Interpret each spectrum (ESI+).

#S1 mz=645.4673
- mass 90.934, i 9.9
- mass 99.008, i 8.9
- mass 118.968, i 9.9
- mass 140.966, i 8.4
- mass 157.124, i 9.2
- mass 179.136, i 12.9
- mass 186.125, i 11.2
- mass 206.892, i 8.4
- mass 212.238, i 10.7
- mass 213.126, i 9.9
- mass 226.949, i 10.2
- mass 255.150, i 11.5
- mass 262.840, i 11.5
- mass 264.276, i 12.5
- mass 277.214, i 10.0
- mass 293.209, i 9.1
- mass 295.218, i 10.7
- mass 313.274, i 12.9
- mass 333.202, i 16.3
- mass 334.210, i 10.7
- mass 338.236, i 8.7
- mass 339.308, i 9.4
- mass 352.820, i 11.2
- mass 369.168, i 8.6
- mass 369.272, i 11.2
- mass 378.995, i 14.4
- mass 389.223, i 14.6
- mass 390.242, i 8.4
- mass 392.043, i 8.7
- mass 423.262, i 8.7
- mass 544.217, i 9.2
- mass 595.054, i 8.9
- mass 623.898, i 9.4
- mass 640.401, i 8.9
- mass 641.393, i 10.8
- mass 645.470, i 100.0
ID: Ion formula probably C37H66NaO7+. A better scan would help confirm this. Retention 645 s.

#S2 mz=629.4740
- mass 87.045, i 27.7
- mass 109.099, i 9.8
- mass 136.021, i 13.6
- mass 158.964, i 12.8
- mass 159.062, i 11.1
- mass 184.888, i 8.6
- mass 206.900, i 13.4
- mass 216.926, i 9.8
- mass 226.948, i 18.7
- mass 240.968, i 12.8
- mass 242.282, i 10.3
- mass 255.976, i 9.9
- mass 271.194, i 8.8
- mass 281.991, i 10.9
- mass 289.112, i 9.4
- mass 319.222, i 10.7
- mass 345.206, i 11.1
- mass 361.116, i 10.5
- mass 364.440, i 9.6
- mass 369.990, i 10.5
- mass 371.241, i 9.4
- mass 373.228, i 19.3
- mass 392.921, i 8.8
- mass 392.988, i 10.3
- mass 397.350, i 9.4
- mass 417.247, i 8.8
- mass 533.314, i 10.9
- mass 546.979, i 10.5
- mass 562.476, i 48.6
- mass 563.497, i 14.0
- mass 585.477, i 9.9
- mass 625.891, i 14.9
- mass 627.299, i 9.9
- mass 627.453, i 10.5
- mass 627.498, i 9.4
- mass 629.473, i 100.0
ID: Ion formula probably C37H66NaO6+. The call may need more than this one scan. Retention 681 s.

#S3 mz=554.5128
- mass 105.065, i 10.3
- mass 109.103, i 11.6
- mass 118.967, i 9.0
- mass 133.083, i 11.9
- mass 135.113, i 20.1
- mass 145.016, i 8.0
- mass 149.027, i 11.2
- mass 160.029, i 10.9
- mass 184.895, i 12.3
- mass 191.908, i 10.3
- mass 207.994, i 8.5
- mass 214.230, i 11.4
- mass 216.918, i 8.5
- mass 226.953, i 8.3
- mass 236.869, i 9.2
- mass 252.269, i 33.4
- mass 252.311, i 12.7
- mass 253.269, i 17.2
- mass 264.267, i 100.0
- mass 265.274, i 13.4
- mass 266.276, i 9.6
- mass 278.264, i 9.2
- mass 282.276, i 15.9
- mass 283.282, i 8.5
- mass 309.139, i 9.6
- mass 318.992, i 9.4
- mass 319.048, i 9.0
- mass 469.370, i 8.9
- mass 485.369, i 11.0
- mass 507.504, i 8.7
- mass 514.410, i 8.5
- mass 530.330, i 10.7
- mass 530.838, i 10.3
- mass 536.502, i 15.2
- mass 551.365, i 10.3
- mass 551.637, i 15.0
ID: Probably Cer 34:1;O3, C34H67NO4, as [M+H]+. Retention 714 s.

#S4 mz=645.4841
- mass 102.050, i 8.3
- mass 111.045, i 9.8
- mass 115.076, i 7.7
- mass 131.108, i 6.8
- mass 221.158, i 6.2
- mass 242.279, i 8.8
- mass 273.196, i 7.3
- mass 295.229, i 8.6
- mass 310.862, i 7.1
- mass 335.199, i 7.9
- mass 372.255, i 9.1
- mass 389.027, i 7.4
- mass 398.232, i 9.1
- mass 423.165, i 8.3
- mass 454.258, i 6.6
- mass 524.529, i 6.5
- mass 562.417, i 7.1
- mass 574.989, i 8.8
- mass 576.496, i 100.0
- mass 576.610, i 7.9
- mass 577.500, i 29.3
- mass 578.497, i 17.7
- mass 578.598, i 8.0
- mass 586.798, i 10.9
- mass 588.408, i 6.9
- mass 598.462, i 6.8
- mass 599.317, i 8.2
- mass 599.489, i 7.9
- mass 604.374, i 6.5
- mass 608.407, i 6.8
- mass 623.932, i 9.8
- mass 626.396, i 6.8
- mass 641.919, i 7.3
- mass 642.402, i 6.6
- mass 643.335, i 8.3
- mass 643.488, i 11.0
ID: By mass alone: 131.108 C7H15O2+, 115.076 C6H11O2+. Retention 717 s.

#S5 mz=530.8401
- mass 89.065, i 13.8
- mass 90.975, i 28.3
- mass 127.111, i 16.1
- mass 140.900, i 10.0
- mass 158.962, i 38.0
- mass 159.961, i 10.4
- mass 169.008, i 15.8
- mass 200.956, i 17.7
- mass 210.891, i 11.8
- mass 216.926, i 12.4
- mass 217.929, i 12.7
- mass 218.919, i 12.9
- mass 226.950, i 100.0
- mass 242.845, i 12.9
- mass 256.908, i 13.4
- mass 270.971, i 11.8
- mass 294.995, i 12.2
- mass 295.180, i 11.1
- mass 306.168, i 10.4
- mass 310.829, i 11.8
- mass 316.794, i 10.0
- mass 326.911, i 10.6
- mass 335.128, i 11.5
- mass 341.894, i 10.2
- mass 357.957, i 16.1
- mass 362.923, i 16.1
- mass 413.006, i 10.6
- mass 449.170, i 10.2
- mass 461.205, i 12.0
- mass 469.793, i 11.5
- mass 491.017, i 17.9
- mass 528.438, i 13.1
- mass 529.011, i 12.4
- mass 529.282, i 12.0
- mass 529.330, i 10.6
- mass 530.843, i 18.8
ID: Likely inorganic or metal-containing ion. Confidence 0.65. Retention 764 s.

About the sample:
Organism or sample type: Mus musculus
Instrument: maXis
Study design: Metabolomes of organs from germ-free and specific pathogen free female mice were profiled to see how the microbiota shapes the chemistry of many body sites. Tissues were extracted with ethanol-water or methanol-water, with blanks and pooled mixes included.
Extract: methanol-water (1:1)
Method: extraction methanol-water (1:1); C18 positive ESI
Health: healthy
Sex: female
Genotype: specific pathogen free
Project: 3D Germ Free and Specific Pathogen Free Mice
Keywords: mouse
